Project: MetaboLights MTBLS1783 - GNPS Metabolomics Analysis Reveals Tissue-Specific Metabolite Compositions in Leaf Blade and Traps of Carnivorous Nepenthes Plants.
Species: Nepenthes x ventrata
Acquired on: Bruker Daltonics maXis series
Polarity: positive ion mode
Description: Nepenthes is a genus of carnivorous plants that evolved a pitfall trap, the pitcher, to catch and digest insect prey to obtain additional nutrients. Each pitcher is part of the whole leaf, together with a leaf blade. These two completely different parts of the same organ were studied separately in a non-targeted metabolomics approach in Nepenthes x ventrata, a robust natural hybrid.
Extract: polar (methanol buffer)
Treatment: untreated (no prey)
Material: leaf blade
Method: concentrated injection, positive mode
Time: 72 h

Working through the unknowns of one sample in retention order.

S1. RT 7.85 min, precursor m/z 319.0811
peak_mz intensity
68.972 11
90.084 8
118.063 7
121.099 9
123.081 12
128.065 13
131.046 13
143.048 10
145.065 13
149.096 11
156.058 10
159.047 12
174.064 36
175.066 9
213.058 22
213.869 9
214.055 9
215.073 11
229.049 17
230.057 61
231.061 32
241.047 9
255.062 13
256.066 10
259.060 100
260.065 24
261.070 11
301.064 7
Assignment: C16H15O7+; most likely C16H14O7 as [M+H]+. No structure assigned.

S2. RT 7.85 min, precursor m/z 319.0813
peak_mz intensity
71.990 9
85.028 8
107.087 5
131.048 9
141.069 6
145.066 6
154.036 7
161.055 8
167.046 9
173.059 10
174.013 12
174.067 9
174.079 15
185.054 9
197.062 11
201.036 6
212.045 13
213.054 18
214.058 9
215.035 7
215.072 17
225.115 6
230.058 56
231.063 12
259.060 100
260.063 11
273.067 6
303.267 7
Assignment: C16H15O7+; most likely C16H14O7 as [M+H]+. No structure assigned.
Chance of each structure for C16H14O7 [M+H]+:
  COC(=O)C1=C2C(=O)c3c(O)cc(CO)cc3OC2C(O)C=C1 0.09
  COC(=O)C1c2c(oc3cc(CO)cc(O)c3c2=O)C=CC1O 0.03
  none of these 0.88
Peaks:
  85.028 = C4H5O2+
  141.069 = C11H9+
  173.059 = C11H9O2+
  213.054 = C13H9O3+
  230.058 = C13H10O4+•
  259.060 = C14H11O5+ (C2H4O2 lost)

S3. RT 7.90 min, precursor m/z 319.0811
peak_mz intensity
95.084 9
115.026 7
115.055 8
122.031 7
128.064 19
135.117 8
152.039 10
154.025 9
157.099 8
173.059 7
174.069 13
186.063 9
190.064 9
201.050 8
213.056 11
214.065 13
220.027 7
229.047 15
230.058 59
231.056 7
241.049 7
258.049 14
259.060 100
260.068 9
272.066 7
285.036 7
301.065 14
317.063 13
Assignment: C16H15O7+; most likely C16H14O7 as [M+H]+. No structure assigned.

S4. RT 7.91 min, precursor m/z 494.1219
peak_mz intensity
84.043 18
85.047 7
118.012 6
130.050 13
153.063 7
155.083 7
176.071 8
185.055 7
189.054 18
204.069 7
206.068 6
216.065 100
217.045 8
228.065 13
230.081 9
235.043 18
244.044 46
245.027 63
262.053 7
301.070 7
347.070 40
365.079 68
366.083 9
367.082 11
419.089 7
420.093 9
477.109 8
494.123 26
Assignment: Best ion formula, uncertain: C21H24N3O9S+.
Chance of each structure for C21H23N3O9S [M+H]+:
  CC1=C(SCC(NC(=O)CCC(N)C(=O)O)C(=O)NCC(=O)O)C(=O)c2c(O)cccc2C1=O 0.12
  none of these 0.88
Peaks:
  130.050 = C5H8NO3+
  185.055 = C7H9N2O4+
  189.054 = C11H9O3+
  204.069 = C8H14NO3S+
  217.045 = C7H9N2O6+
  244.044 = C9H10NO7+
  245.027 = C9H9O8+
  262.053 = C13H12NO3S+
  347.070 = C16H15N2O5S+
  365.079 = C16H17N2O6S+
  419.089 = C19H19N2O7S+ (C2H5NO2 lost)
  494.123 = C21H24N3O9S+ precursor

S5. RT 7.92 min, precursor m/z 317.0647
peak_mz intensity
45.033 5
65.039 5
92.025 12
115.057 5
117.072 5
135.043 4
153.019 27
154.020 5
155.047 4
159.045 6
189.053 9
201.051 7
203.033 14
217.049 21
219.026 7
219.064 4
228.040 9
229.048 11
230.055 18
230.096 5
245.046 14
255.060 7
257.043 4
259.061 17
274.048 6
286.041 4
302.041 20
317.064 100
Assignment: Composition C16H13O7+; not identified further.

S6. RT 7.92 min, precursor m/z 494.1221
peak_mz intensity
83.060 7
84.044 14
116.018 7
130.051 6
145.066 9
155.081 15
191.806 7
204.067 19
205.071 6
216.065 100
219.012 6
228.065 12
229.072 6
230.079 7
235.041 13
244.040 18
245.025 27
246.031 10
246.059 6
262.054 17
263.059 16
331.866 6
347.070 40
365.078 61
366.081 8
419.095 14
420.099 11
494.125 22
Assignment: Best ion formula, uncertain: C21H24N3O9S+.
Chance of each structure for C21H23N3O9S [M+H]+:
  CC1=C(SCC(NC(=O)CCC(N)C(=O)O)C(=O)NCC(=O)O)C(=O)c2c(O)cccc2C1=O 0.12
  none of these 0.88
Peaks:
  83.060 = C4H7N2+
  84.044 = C4H6NO+
  155.081 = C7H11N2O2+
  204.067 = C14H8N2+•
  219.012 = C7H7O8+
  235.041 = C12H11O3S+
  245.025 = C13H9O3S+
  347.070 = C16H15N2O5S+
  365.078 = C16H17N2O6S+
  419.095 = C18H17N3O9+•
  420.099 = C19H20N2O7S+•
  494.125 = C21H24N3O9S+ precursor

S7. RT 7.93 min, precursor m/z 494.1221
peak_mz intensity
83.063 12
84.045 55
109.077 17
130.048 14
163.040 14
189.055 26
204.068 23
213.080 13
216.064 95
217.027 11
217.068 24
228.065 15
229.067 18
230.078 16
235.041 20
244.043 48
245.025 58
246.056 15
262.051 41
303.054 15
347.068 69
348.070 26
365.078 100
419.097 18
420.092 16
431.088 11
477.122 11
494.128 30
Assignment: Best ion formula, uncertain: C21H24N3O9S+.
Chance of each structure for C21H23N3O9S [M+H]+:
  CC1=C(SCC(NC(=O)CCC(N)C(=O)O)C(=O)NCC(=O)O)C(=O)c2c(O)cccc2C1=O 0.12
  none of these 0.88
Peaks:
  84.045 = C4H6NO+
  189.055 = C11H9O3+
  204.068 = C8H14NO3S+
  213.080 = C10H15NO2S+•
  230.078 = C10H14O6+•
  235.041 = C12H11O3S+
  244.043 = C9H10NO7+
  245.025 = C13H9O3S+
  262.051 = C13H12NO3S+
  303.054 = C15H13NO4S+•
  347.068 = C16H15N2O5S+
  365.078 = C16H17N2O6S+
  431.088 = C20H19N2O7S+ (CH5NO2 lost)

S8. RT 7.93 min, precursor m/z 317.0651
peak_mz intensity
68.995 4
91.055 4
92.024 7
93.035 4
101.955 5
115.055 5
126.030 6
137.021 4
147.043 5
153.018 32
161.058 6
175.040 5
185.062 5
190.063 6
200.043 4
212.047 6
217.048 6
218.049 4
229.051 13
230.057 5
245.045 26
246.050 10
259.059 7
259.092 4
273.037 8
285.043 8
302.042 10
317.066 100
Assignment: Composition C16H13O7+; not identified further.

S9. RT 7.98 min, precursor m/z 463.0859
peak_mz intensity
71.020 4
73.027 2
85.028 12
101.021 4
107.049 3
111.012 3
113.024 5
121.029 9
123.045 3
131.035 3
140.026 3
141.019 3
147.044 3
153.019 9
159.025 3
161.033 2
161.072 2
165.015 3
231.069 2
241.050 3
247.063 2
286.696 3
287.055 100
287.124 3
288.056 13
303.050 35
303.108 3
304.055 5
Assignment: C21H19O12+; most likely C21H18O12 as [M+H]+. No structure assigned. A better scan would help confirm this.
Chance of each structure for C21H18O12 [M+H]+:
  Scutellarein-7-glucuronide, O=C(O)C1OC(Oc2cc3oc(-c4ccc(O)cc4)cc(=O)c3c(O)c2O)C(O)C(O)C1O 0.09
  Kaempferol 3-glucuronide, O=C(O)C1OC(Oc2c(-c3ccc(O)cc3)oc3cc(O)cc(O)c3c2=O)C(O)C(O)C1O 0.03
  none of these 0.88
Peaks:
  85.028 = C4H5O2+
  287.055 = C15H11O6+
  303.050 = C15H11O7+

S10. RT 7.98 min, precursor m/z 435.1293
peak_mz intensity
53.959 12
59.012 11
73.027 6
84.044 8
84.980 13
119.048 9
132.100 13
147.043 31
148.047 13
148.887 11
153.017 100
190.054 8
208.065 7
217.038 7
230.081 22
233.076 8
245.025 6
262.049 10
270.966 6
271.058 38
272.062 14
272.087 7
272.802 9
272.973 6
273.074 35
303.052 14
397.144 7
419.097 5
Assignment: Best ion formula, uncertain: C21H23O10+. Much of the strong signal is not assigned to this ion.

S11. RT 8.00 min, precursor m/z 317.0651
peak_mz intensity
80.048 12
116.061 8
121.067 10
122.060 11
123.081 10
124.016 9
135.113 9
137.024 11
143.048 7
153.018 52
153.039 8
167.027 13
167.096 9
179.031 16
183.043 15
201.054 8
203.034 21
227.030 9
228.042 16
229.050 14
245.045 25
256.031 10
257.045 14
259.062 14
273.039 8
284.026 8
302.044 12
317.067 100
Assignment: Mass differences fit C2H4O2 to 257.045. Small ions: 123.081 C8H11O+, 122.060 C7H8NO+, 80.048 C5H6N+. Formula: undetermined. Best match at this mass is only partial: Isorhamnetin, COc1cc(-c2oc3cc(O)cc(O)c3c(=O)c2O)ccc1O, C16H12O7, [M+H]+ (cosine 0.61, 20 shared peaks).

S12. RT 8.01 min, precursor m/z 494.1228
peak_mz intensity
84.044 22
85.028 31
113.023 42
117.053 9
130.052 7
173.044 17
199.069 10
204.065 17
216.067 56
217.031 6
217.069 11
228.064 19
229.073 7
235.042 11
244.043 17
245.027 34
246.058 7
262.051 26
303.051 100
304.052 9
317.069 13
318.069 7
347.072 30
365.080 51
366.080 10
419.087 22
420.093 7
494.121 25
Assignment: Tentatively CC1=C(SCC(NC(=O)CCC(N)C(=O)O)C(=O)NCC(=O)O)C(=O)c2c(O)cccc2C1=O or a related isomer (C21H23N3O9S, [M+H]+). Likely class: Carboxylic acids and derivatives.
Chance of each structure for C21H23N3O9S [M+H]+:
  CC1=C(SCC(NC(=O)CCC(N)C(=O)O)C(=O)NCC(=O)O)C(=O)c2c(O)cccc2C1=O 0.33
  none of these 0.67
Peaks:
  84.044 = C4H6NO+
  85.028 = C4H5O2+
  113.023 = C5H5O3+
  173.044 = C7H9O5+
  204.065 = C11H10NO3+
  216.067 = C15H8N2+•
  229.073 = C7H17O6S+
  235.042 = C12H11O3S+
  246.058 = C13H12NO2S+
  262.051 = C13H12NO3S+
  317.069 = C13H17O7S+
  318.069 = C18H12N3OS+
  365.080 = C16H17N2O6S+
  494.121 = C21H24N3O9S+ precursor

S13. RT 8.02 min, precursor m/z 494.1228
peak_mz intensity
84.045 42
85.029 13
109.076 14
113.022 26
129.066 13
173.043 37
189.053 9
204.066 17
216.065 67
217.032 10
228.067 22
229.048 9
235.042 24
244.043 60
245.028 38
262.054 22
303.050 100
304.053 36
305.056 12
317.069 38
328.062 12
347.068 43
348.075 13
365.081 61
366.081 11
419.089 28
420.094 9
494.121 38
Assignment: Tentatively CC1=C(SCC(NC(=O)CCC(N)C(=O)O)C(=O)NCC(=O)O)C(=O)c2c(O)cccc2C1=O or a related isomer (C21H23N3O9S, [M+H]+). Likely class: Carboxylic acids and derivatives.
Chance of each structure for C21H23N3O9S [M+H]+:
  CC1=C(SCC(NC(=O)CCC(N)C(=O)O)C(=O)NCC(=O)O)C(=O)c2c(O)cccc2C1=O 0.33
  none of these 0.67
Peaks:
  84.045 = C4H6NO+
  85.029 = C4H5O2+
  109.076 = C6H9N2+
  113.022 = C5H5O3+
  129.066 = C5H9N2O2+
  173.043 = C7H9O5+
  189.053 = C11H9O3+
  204.066 = C11H10NO3+
  244.043 = C9H10NO7+
  245.028 = C9H9O8+
  317.069 = C13H17O7S+
  328.062 = C17H14NO4S+
  347.068 = C16H15N2O5S+
  348.075 = C13H18NO8S+
  419.089 = C19H19N2O7S+ (C2H5NO2 lost)
  494.121 = C21H24N3O9S+ precursor

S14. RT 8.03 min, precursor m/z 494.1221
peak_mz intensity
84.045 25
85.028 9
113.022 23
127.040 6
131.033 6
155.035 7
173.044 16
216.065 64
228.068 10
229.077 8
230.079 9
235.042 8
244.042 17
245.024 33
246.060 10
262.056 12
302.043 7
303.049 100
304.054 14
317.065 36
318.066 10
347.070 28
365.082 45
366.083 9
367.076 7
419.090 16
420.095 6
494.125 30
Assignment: Tentatively CC1=C(SCC(NC(=O)CCC(N)C(=O)O)C(=O)NCC(=O)O)C(=O)c2c(O)cccc2C1=O or a related isomer (C21H23N3O9S, [M+H]+). Likely class: Carboxylic acids and derivatives.
Chance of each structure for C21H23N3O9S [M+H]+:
  CC1=C(SCC(NC(=O)CCC(N)C(=O)O)C(=O)NCC(=O)O)C(=O)c2c(O)cccc2C1=O 0.33
  none of these 0.67
Peaks:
  84.045 = C4H6NO+
  85.028 = C4H5O2+
  113.022 = C5H5O3+
  131.033 = C5H7O4+
  173.044 = C7H9O5+
  228.068 = C10H14NO3S+
  229.077 = C13H13N2S+
  230.079 = C5H16N3O5S+
  235.042 = C12H11O3S+
  246.060 = C9H12NO7+
  262.056 = C9H12NO8+
  347.070 = C16H15N2O5S+
  365.082 = C19H15N3O3S+•
  367.076 = C15H15N2O9+
  419.090 = C19H19N2O7S+ (C2H5NO2 lost)
  494.125 = C21H24N3O9S+ precursor

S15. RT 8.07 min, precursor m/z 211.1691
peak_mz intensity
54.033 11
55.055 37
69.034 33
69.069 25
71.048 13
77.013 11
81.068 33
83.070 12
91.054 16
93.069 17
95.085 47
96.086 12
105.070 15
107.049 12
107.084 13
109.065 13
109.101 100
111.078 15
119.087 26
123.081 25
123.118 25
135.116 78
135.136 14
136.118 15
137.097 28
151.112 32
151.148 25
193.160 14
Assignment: C13H23O2+; most likely C13H22O2 as [M+H]+. No structure assigned.
Peaks:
  55.055 = C4H7+
  69.034 = C4H5O+
  69.069 = C5H9+
  71.048 = C4H7O+
  91.054 = C7H7+
  93.069 = C7H9+
  95.085 = C7H11+
  105.070 = C8H9+
  107.049 = C7H7O+
  109.065 = C7H9O+
  109.101 = C8H13+
  123.081 = C8H11O+ (C5H12O lost)
  135.116 = C10H15+ (C3H8O2 lost)
  151.148 = C11H19+ (C2H4O2 lost)

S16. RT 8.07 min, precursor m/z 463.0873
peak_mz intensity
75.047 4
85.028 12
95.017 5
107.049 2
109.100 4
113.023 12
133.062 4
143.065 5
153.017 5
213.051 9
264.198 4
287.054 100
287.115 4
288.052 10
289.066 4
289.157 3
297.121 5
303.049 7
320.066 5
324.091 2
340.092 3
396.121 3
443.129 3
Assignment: Tentatively Kaempferol 3-glucuronide, O=C(O)C1OC(Oc2c(-c3ccc(O)cc3)oc3cc(O)cc(O)c3c2=O)C(O)C(O)C1O or a related isomer (C21H18O12, [M+H]+). Likely class: Flavonoids.
Chance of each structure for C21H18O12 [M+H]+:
  Kaempferol 3-glucuronide, O=C(O)C1OC(Oc2c(-c3ccc(O)cc3)oc3cc(O)cc(O)c3c2=O)C(O)C(O)C1O 0.18
  O=CC(O)C(O)C(O)C(O)C(=O)Oc1c(-c2ccc(O)cc2)oc2cc(O)cc(O)c2c1=O 0.06
  none of these 0.76
Peaks:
  85.028 = C4H5O2+
  113.023 = C5H5O3+
  153.017 = C7H5O4+
  287.054 = C15H11O6+
  303.049 = C15H11O7+

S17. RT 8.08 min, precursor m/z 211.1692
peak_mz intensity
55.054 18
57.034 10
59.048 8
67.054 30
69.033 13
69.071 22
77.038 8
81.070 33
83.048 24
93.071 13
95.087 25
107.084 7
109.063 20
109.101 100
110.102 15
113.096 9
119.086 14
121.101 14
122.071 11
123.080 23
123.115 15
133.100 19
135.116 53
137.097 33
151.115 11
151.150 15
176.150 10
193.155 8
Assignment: C13H23O2+; most likely C13H22O2 as [M+H]+. No structure assigned.
Peaks:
  55.054 = C4H7+
  57.034 = C3H5O+
  59.048 = C3H7O+
  67.054 = C5H7+
  69.033 = C4H5O+
  77.038 = C6H5+
  81.070 = C6H9+
  83.048 = C5H7O+
  107.084 = C8H11+
  109.101 = C8H13+
  113.096 = C7H13O+ (C6H10O lost)
  121.101 = C9H13+ (C4H10O2 lost)
  123.080 = C8H11O+ (C5H12O lost)
  135.116 = C10H15+ (C3H8O2 lost)

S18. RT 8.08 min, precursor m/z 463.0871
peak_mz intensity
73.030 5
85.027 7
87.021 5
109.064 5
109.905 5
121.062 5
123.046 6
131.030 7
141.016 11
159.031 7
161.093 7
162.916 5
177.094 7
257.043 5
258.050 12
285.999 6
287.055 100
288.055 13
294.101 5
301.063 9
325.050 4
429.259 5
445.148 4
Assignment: C21H19O12+; most likely C21H18O12 as [M+H]+. No structure assigned. Likely class: Flavonoids.
Chance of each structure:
  Scutellarein-7-glucuronide, O=C(O)C1OC(Oc2cc3oc(-c4ccc(O)cc4)cc(=O)c3c(O)c2O)C(O)C(O)C1O as [M+H]+ 0.22
  O=C(O)C1OC(Oc2cc3c(O)cc(O)cc3[o+]c2-c2ccc(O)c(O)c2)C(O)C(O)C1O as [M]+ 0.05
  Kaempferol 3-glucuronide, O=C(O)C1OC(Oc2c(-c3ccc(O)cc3)oc3cc(O)cc(O)c3c2=O)C(O)C(O)C1O as [M+H]+ 0.04
  none of these 0.69
Peaks:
  109.064 = C7H9O+
  257.043 = C14H9O5+
  287.055 = C15H11O6+

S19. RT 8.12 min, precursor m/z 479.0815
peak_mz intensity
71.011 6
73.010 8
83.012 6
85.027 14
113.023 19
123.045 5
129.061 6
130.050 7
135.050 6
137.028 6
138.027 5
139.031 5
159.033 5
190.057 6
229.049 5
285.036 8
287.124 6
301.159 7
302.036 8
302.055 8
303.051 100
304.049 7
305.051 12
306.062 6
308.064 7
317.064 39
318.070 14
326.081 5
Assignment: Composition C21H19O13+; not identified further.
